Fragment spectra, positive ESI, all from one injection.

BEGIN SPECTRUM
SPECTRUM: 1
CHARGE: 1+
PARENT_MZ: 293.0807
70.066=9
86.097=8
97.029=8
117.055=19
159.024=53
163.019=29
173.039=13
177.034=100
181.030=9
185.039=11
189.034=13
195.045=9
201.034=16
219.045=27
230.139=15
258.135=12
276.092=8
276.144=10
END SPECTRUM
Best ion formula, uncertain: C18H13O4+. It comes off at 3.5 min.
Peak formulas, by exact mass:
  m/z 97.029 C5H5O2+
  m/z 195.045 C13H7O2+

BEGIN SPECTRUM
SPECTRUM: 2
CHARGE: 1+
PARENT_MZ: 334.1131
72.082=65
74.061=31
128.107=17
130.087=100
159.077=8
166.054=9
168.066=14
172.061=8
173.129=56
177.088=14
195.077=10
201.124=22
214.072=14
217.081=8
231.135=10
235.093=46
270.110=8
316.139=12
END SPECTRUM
Low-mass fragments fit 159.077 C6H11N2O3+, 130.087 C6H12NO2+, 128.107 C7H14NO+, 74.061 C3H8NO+, 72.082 C4H10N+. No formula scored well. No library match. It comes off at 3.5 min.

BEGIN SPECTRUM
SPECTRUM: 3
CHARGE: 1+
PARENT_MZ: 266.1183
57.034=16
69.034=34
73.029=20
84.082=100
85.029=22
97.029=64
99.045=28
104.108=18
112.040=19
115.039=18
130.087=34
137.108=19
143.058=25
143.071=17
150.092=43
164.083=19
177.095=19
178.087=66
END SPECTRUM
Low-mass fragments fit 143.071 C7H11O3+, 137.108 C8H13N2+, 130.087 C6H12NO2+, 115.039 C5H7O3+, 104.108 C5H14NO+, 99.045 C5H7O2+, 85.029 C4H5O2+, 84.082 C5H10N+, 73.029 C3H5O2+, 69.034 C4H5O+. Commonly read as 104.108 (choline), 84.082 (lysine or pipecolate immonium), though other structures fit. Formula candidates: C14H17FNO3+, score 0.29; C17H16NO2+, score 0.18. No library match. It comes off at 3.5 min.

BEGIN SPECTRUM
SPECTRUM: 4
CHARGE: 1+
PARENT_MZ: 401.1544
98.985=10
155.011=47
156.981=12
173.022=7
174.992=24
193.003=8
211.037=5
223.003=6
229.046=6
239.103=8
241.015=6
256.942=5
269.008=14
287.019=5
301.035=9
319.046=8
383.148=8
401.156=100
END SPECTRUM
Mass differences fit C6H10O5 to 239.103. No formula scored well. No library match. It comes off at 3.5 min.

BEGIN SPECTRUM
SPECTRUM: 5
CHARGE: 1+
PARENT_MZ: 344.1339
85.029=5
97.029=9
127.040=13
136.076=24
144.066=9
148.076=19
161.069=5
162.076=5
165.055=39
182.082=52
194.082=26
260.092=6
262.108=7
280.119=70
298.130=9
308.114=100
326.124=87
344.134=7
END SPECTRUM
Likely N-Fructosyl tyrosine, O=C(O)C(Cc1ccc(O)cc1)NCC1(O)OC(CO)C(O)C1O or a close isomer (C15H21NO8, [M+H]+). Likely class: Carboxylic acids and derivatives. It comes off at 3.5 min.
Peak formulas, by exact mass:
  m/z 85.029 C4H5O2+
  m/z 97.029 C5H5O2+
  m/z 127.040 C6H7O3+
  m/z 136.076 C8H10NO+
  m/z 144.066 C6H10NO3+
  m/z 148.076 C9H10NO+
  m/z 162.076 C6H12NO4+
  m/z 165.055 C9H9O3+
  m/z 182.082 C9H12NO3+
  m/z 194.082 C10H12NO3+
  m/z 260.092 C14H14NO4+
  m/z 262.108 C14H16NO4+
  m/z 280.119 C14H18NO5+
  m/z 298.130 C14H20NO6+
  m/z 308.114 C15H18NO6+
  m/z 326.124 C15H20NO7+
  m/z 344.134 C15H22NO8+ precursor
Chance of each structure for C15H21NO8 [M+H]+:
  N-(1-deoxy-fructopyranos-1-yl)-tyrosine betaine, O=C(O)C(Cc1ccc(O)cc1)NCC1(O)OCC(O)C(O)C1O (0.18)
  N-Fructosyl tyrosine, O=C(O)C(Cc1ccc(O)cc1)NCC1(O)OC(CO)C(O)C1O (0.17)
  O=C(O)C(Cc1ccc(O)cc1)NCC(=O)C(O)C(O)C(O)CO (0.03)
  not listed (0.62)

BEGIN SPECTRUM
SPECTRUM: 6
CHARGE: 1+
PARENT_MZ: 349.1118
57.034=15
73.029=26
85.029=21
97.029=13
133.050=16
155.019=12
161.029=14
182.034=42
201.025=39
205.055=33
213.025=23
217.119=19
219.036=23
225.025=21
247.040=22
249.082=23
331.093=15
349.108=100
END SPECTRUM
Low-mass fragments fit 97.029 C5H5O2+, 85.029 C4H5O2+, 73.029 C3H5O2+. No formula scored well. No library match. It comes off at 3.5 min.

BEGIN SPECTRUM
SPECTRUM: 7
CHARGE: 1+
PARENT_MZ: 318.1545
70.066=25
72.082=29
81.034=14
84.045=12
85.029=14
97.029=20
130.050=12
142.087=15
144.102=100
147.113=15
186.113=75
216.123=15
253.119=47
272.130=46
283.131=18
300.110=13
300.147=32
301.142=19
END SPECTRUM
Mass differences fit C5H8O4 to 186.113. Low-mass fragments fit 144.102 C7H14NO2+, 142.087 C7H12NO2+, 130.050 C5H8NO3+, 97.029 C5H5O2+, 85.029 C4H5O2+, 84.045 C4H6NO+, 81.034 C5H5O+, 72.082 C4H10N+, 70.066 C4H8N+. Commonly read as 70.066 (proline immonium), though other structures fit. No formula scored well. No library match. It comes off at 3.5 min.

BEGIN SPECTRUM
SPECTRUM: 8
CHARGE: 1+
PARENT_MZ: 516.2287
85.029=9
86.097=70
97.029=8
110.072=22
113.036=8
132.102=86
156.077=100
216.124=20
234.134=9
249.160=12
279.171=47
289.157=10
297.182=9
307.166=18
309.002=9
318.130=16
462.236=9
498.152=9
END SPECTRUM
Low-mass fragments fit 156.077 C6H10N3O2+, 132.102 C6H14NO2+, 113.036 C4H5N2O2+, 110.072 C5H8N3+, 97.029 C5H5O2+, 86.097 C5H12N+, 85.029 C4H5O2+. Commonly read as 110.072 (histidine immonium), 86.097 (leucine or isoleucine immonium), though other structures fit. No formula scored well. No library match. It comes off at 3.5 min.

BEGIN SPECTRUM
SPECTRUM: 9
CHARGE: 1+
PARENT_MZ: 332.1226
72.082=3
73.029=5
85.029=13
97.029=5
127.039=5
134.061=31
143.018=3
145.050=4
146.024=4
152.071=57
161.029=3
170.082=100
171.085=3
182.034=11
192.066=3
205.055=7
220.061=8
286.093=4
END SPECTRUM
Low-mass fragments fit 170.082 C8H12NO3+, 152.071 C8H10NO2+, 85.029 C4H5O2+, 73.029 C3H5O2+. No formula scored well. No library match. It comes off at 3.5 min.

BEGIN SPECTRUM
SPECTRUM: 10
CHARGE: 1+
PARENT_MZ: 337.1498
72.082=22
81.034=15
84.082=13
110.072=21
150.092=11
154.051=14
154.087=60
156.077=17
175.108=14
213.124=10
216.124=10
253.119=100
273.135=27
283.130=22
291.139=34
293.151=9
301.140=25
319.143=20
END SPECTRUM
Mass differences fit CH2O2 + H2O to 273.135. Low-mass fragments fit 156.077 C6H10N3O2+, 154.087 C8H12NO2+, 154.051 C7H8NO3+, 150.092 C9H12NO+, 110.072 C5H8N3+, 84.082 C5H10N+, 81.034 C5H5O+, 72.082 C4H10N+. Commonly read as 110.072 (histidine immonium), though other structures fit. No formula scored well. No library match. It comes off at 3.5 min.

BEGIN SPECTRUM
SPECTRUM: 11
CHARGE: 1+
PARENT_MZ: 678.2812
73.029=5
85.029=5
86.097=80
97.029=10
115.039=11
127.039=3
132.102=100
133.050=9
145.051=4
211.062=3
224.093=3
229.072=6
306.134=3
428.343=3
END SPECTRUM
Low-mass fragments fit 133.050 C5H9O4+, 132.102 C6H14NO2+, 115.039 C5H7O3+, 97.029 C5H5O2+, 86.097 C5H12N+, 85.029 C4H5O2+, 73.029 C3H5O2+. Commonly read as 86.097 (leucine or isoleucine immonium), though other structures fit. No formula scored well. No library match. It comes off at 3.5 min.

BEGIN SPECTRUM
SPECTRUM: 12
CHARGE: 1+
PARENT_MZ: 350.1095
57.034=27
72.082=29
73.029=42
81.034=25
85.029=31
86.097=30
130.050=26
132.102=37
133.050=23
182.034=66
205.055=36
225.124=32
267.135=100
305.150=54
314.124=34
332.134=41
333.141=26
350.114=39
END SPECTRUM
Low-mass fragments fit 133.050 C5H9O4+, 132.102 C6H14NO2+, 130.050 C5H8NO3+, 86.097 C5H12N+, 85.029 C4H5O2+, 81.034 C5H5O+, 73.029 C3H5O2+, 72.082 C4H10N+. Commonly read as 86.097 (leucine or isoleucine immonium), though other structures fit. No formula scored well. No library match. It comes off at 3.5 min.

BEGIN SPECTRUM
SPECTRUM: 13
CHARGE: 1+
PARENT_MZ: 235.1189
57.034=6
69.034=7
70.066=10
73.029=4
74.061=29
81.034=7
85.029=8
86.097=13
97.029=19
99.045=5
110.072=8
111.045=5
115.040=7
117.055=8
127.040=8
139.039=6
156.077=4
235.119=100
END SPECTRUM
Best ion formula, uncertain: C11H15N4O2+. This spectrum alone may not be enough to confirm it. It comes off at 3.5 min.
Peak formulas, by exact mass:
  m/z 57.034 C3H5O+
  m/z 69.034 C4H5O+
  m/z 70.066 C4H8N+
  m/z 73.029 C3H5O2+
  m/z 74.061 C3H8NO+
  m/z 81.034 C5H5O+
  m/z 85.029 C4H5O2+
  m/z 86.097 C5H12N+
  m/z 97.029 C5H5O2+
  m/z 99.045 C5H7O2+
  m/z 110.072 C5H8N3+
  m/z 111.045 C6H7O2+
  m/z 139.039 C5H5N3O2+•
  m/z 156.077 C6H10N3O2+
  m/z 235.119 C11H15N4O2+ precursor
Chance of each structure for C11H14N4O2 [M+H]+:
  Cyclo(his-pro), O=C1C(Cc2cnc[nH]2)N=C(O)C2CCCN12 (0.48)
  not listed (0.52)

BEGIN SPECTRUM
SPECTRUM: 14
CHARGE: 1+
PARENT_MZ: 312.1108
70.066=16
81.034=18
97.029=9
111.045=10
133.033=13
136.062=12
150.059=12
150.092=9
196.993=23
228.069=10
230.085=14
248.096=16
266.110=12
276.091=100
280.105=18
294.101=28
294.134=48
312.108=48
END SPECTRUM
Mass differences fit H2O to 294.101, 2 H2O to 276.091, CH2O2 + H2O to 248.096, C6H10O5 to 150.059. Low-mass fragments fit 150.092 C9H12NO+, 136.062 C5H6N5+, 111.045 C6H7O2+, 97.029 C5H5O2+, 81.034 C5H5O+, 70.066 C4H8N+. Commonly read as 70.066 (proline immonium), though other structures fit. No formula scored well. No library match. It comes off at 3.5 min.

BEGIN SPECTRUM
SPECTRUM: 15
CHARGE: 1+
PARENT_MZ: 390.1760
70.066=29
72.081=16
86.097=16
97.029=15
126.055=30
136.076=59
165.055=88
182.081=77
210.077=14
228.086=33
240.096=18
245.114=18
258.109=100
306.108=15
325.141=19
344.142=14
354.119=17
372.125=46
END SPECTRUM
Low-mass fragments fit 136.076 C8H10NO+, 126.055 C6H8NO2+, 97.029 C5H5O2+, 86.097 C5H12N+, 72.081 C4H10N+, 70.066 C4H8N+. Commonly read as 136.076 (tyrosine immonium), 86.097 (leucine or isoleucine immonium), 70.066 (proline immonium), though other structures fit. No formula scored well. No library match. It comes off at 3.5 min.

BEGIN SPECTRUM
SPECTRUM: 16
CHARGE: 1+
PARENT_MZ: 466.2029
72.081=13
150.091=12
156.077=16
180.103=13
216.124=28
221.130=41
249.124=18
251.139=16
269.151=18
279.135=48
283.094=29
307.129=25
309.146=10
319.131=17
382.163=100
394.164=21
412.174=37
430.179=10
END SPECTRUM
Mass differences fit 3 H2O to 412.174. Low-mass fragments fit 72.081 C4H10N+. No formula scored well. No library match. It comes off at 3.5 min.

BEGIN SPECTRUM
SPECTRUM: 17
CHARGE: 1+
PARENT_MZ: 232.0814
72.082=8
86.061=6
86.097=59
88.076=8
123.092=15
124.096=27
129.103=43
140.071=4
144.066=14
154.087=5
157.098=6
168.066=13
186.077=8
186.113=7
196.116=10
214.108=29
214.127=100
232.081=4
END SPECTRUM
Best ion formula, uncertain: C9H14NO6+. Some main peaks are unassigned, so the spectrum may be mixed. It comes off at 3.5 min.

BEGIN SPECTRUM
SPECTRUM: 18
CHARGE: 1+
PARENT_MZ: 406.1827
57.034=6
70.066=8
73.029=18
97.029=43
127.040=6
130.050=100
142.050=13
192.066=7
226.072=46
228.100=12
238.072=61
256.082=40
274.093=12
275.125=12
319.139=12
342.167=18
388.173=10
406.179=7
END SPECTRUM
Low-mass fragments fit 142.050 C6H8NO3+, 130.050 C5H8NO3+, 127.040 C6H7O3+, 97.029 C5H5O2+, 73.029 C3H5O2+, 70.066 C4H8N+. Formula candidates: C19H29NNaO7+, score 0.16. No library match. It comes off at 3.5 min.

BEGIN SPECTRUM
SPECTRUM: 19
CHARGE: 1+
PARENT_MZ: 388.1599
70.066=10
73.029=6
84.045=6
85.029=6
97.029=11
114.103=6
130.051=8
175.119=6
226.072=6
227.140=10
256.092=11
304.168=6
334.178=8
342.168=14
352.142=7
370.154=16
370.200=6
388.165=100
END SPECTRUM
Low-mass fragments fit 130.051 C5H8NO3+, 114.103 C5H12N3+, 97.029 C5H5O2+, 85.029 C4H5O2+, 84.045 C4H6NO+, 73.029 C3H5O2+, 70.066 C4H8N+. Commonly read as 84.045 (glutamate or glutamine fragment), 70.066 (proline immonium), though other structures fit. No formula scored well. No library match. It comes off at 3.5 min.

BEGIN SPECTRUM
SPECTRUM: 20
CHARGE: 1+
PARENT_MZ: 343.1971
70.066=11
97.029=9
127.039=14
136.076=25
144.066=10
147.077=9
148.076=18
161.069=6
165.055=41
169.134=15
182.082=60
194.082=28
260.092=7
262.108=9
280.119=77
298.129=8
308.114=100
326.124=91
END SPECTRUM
Low-mass fragments fit 169.134 C9H17N2O+, 147.077 C5H11N2O3+, 144.066 C6H10NO3+, 136.076 C8H10NO+, 127.039 C6H7O3+, 97.029 C5H5O2+, 70.066 C4H8N+. Commonly read as 136.076 (tyrosine immonium), though other structures fit. No formula scored well. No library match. It comes off at 3.5 min.

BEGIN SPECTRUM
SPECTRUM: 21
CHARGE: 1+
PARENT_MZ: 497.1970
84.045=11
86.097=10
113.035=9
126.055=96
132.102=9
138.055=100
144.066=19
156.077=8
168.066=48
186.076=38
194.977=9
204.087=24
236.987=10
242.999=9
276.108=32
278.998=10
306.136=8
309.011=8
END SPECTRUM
Likely (NAG)(NAM)-None, CC(=O)NC1C(OC2C(CO)OC(O)C(NC(C)=O)C2OC(C)C(=O)O)OC(CO)C(O)C1O or a close isomer (C19H32N2O13, [M+H]+). Likely class: Organooxygen compounds. It comes off at 3.5 min.
Peak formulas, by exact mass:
  m/z 84.045 C4H6NO+
  m/z 86.097 C5H12N+
  m/z 113.035 C4H5N2O2+
  m/z 126.055 C6H8NO2+
  m/z 132.102 C6H14NO2+
  m/z 138.055 C7H8NO2+
  m/z 144.066 C6H10NO3+
  m/z 168.066 C8H10NO3+
  m/z 186.076 C8H12NO4+
  m/z 194.977 C4H3O9+
  m/z 204.087 C8H14NO5+
  m/z 242.999 C5H7O11+
  m/z 276.108 C11H18NO7+
  m/z 306.136 C16H20NO5+
  m/z 309.011 C9H9O12+
Chance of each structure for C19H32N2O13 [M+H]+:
  (NAG)(NAM)-None, CC(=O)NC1C(OC2C(CO)OC(O)C(NC(C)=O)C2OC(C)C(=O)O)OC(CO)C(O)C1O (0.16)
  beta-MurNAc-(1->4)-GlcpNAc, CC(=O)NC1C(O)OC(CO)C(OC2OC(CO)C(O)C(OC(C)C(=O)O)C2NC(C)=O)C1O (0.15)
  not listed (0.69)

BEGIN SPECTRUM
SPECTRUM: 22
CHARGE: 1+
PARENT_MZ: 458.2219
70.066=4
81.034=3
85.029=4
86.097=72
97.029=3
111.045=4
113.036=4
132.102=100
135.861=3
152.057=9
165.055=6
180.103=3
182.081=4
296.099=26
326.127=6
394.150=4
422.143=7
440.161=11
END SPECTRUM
Low-mass fragments fit 132.102 C6H14NO2+, 86.097 C5H12N+. Commonly read as 86.097 (leucine or isoleucine immonium), though other structures fit. No formula scored well. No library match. It comes off at 3.5 min.

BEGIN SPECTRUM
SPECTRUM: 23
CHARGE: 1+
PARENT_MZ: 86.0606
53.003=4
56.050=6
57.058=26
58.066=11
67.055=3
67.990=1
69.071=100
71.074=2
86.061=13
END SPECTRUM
Mass differences fit CO to 58.066. Low-mass fragments fit 58.066 C3H8N+, 56.050 C3H6N+. No formula scored well. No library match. It comes off at 3.5 min.

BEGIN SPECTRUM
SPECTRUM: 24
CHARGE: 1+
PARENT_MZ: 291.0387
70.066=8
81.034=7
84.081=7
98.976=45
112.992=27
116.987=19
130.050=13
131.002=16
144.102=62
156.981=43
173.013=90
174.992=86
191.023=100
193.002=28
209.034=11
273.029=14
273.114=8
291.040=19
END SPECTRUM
Reads as metal adduct ion. It comes off at 3.5 min.

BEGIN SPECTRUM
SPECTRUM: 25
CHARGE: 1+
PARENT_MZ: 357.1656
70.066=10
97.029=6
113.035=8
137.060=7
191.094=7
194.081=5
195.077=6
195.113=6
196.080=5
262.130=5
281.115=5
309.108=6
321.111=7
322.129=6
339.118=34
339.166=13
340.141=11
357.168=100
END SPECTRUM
Best ion formula, uncertain: C16H25N2O7+. This scan alone may not settle the call. It comes off at 3.5 min.
Peak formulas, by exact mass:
  m/z 70.066 C4H8N+
  m/z 97.029 C5H5O2+
  m/z 113.035 C4H5N2O2+
  m/z 137.060 C8H9O2+
  m/z 194.081 C10H12NO3+
  m/z 195.077 C9H11N2O3+
  m/z 195.113 C10H15N2O2+
  m/z 262.130 C11H20NO6+
  m/z 281.115 C13H17N2O5+
  m/z 322.129 C16H20NO6+
  m/z 340.141 C16H22NO7+
  m/z 357.168 C16H25N2O7+ precursor

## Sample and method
Source given for the study: cereal vinegar sediment (food)
MS platform: Q Exactive HF-X
This injection: extract: 80% methanol; material: cereal vinegar sediment; method: positive mode, HSS T3, Q Exactive HF-X
Data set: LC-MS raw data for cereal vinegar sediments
